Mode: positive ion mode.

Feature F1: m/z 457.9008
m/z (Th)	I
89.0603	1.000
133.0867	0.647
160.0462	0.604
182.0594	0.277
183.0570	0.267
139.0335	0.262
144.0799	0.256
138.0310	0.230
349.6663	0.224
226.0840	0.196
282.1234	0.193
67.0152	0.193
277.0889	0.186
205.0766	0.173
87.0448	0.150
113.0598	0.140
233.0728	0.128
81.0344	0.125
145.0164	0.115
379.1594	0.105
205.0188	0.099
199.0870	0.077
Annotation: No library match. No formula scored well. Retention 11.9 min.

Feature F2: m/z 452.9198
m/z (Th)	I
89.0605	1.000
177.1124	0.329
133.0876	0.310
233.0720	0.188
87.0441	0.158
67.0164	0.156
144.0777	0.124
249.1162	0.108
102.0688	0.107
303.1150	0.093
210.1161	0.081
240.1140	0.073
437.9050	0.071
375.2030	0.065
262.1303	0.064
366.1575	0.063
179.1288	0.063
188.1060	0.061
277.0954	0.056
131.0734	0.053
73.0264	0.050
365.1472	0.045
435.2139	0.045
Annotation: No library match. No formula scored well. Retention 11.9 min.

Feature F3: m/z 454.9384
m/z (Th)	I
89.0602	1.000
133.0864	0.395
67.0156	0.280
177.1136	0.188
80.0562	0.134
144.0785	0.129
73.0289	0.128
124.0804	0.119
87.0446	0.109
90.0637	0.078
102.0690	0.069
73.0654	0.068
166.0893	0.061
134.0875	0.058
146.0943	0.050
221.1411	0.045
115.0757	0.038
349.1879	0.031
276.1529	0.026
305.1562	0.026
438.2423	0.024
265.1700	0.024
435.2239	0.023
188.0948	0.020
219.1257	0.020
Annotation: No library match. No formula scored well. Retention 11.9 min.

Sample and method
Sample origin: Mus musculus
Instrument: 6545 Q-TOF LC/MS
Latitude and longitude as deposited: 40.00 N, 83.02 W
Material: bronchoalveolar lavage fluid
Extract: chloroform-methanol-water (1:3:1)
Health: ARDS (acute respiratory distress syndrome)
Treatment: IL-4 engineered extracellular vesicles
Title: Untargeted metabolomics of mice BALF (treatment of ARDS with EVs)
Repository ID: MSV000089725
